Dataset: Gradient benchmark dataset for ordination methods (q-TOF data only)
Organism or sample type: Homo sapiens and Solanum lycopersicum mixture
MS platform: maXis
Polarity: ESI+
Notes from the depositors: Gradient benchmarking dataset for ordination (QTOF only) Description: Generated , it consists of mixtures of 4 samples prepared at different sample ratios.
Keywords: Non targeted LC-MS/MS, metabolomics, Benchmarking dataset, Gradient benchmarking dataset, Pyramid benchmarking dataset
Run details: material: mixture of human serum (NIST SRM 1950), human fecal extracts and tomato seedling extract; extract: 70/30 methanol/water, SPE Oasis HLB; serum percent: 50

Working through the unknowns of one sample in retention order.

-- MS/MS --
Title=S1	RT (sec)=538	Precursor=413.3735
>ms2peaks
105.0712 / 2.0
121.0994 / 3.1
149.0951 / 100.0 <C10H13O+>
150.0981 / 11.9
174.1026 / 7.0
175.1102 / 13.8 <C12H15O+>
188.1190 / 2.5
189.1264 / 68.0 <C13H17O+>
190.1317 / 8.8
203.1434 / 7.0
ID: [M+H-H2O]+ of C29H50O2; probably alpha-Tocopherol, Cc1c(C)c2c(c(C)c1O)CCC(C)(CCCC(C)CCCC(C)CCCC(C)C)O2 or a near isomer. Likely class: Prenol lipids.
Possible structures (probability): alpha-Tocopherol, Cc1c(C)c2c(c(C)c1O)CCC(C)(CCCC(C)CCCC(C)CCCC(C)C)O2 as [M+H-H2O]+ (0.31) | 2,5,7,8-tetramethyl-2-(4,8,12-trimethyltridecyl)chromene, Cc1cc(C)c2c(c1C)OC(C)(CCCC(C)CCCC(C)CCCC(C)C)C=C2 as [M+H]+ (in silico) (0.04) | 2-hexadecyl-2,5,7,8-tetramethyl-3,4-dihydrochromen-6-ol, CCCCCCCCCCCCCCCCC1(C)CCc2c(C)c(O)c(C)c(C)c2O1 as [M+H-H2O]+ (0.03) | Cc1cc(C)c2c(c1C)OC(C)(CCCC(C)CCCC(C)CCCC(C)C)C(O)C2 as [M+H-H2O]+ (0.03) | Cc1c(C)c2c(c(C)c1O)CC(C)(CCCC(C)CCCC(C)CCCC(C)C)OC2 as [M+H-H2O]+ (0.03) | none of these (0.56)

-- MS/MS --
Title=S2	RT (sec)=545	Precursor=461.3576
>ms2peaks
149.0977 / 6.1
162.0211 / 6.8
163.1100 / 5.1
164.0846 / 8.8
165.0901 / 100.0 <C10H13O2+>
166.0938 / 14.2
177.0896 / 9.4 <C11H13O2+>
191.1086 / 14.2
205.1233 / 13.7
444.3556 / 8.7
ID: Ion formula probably C29H49O4+. A better scan would help confirm this.
Possible structures for C29H48O4 [M+H]+ (probability): 13'-carboxy-alpha-tocopherol, Cc1c(C)c2c(c(C)c1O)CCC(C)(CCCC(C)CCCC(C)CCCC(C)C(=O)O)O2 (0.29) | none of these (0.71)

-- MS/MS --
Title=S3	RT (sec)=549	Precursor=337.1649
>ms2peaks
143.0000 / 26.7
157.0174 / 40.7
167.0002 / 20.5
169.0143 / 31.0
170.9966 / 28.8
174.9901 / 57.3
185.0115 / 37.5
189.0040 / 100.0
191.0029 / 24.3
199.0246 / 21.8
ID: Reads as metal adduct ion.

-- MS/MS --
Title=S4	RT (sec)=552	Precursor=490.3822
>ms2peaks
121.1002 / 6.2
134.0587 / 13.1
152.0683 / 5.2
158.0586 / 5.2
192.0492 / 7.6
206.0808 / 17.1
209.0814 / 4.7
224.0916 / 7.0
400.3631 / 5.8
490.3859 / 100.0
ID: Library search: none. Formula: undetermined. Small ions: 121.1002 C9H13+.

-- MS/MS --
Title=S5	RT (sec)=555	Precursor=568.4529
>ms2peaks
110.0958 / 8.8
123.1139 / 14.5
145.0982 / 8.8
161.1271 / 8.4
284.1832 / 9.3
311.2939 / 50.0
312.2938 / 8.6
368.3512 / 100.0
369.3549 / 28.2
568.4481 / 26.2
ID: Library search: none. Formula: undetermined. Small ions: 110.0958 C7H12N+.

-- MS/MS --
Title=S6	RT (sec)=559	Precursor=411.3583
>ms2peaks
109.1001 / 93.7 <C8H13+>
119.0853 / 63.9 <C9H11+>
121.0997 / 68.3 <C9H13+>
161.1311 / 83.7 <C12H17+>
175.1472 / 95.8 <C13H19+>
177.1617 / 69.3
189.1623 / 90.8 <C14H21+>
191.1799 / 77.1
201.1644 / 61.8
203.1776 / 100.0 <C15H23+>
ID: Likely formula C29H46O ([M+H]+, ion C29H47O+). Likely class: Prenol lipids.
Possible structures for C29H46O [M+H]+ (probability): CC1(C)CCC2CCC3(C)C(=CCC4C5(C)CCC(=O)C(C)(C)C5CCC43C)C2C1 (0.16) | CC1CCC2(C)CCC3(C)C(=CCC4C5(C)CCC(=O)C(C)C5CCC43C)C2C1C (0.03) | none of these (0.81)

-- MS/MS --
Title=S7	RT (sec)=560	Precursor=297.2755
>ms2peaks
93.0684 / 66.6
95.0841 / 41.9 <C7H11+>
97.0636 / 47.9 <C6H9O+>
97.0989 / 23.1
107.0846 / 100.0 <C8H11+ (loss of C11H26O2)>
109.1003 / 41.8 <C8H13+ (loss of C11H24O2)>
111.0784 / 23.0
121.0999 / 85.2 <C9H13+ (loss of C10H24O2)>
135.1159 / 75.8 <C10H15+ (loss of C9H22O2)>
149.1327 / 35.9 <C11H17+ (loss of C8H20O2)>
ID: Likely formula C19H36O2 ([M+H]+, ion C19H37O2+). Likely class: Fatty Acyls.

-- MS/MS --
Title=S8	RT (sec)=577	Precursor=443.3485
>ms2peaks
149.0960 / 100.0 <C10H13O+>
163.1107 / 13.8 <C11H15O+>
165.0906 / 83.2 <C10H13O2+>
166.0923 / 10.3
177.0914 / 20.3
191.1062 / 15.0 <C12H15O2+>
203.1048 / 21.9 <C13H15O2+>
205.1237 / 26.9
219.1392 / 8.7
231.1387 / 15.3
ID: Ion formula probably C29H47O3+.
Possible structures (probability): 13'-carboxy-alpha-tocopherol, Cc1c(C)c2c(c(C)c1O)CCC(C)(CCCC(C)CCCC(C)CCCC(C)C(=O)O)O2 as [M+H-H2O]+ (0.06) | CC(C)=CCCC(C)=CCCC(C)=CCCC(C)(O)CCc1c(C)c(O)c(C)c(C)c1O as [M+H]+ (0.04) | none of these (0.90)
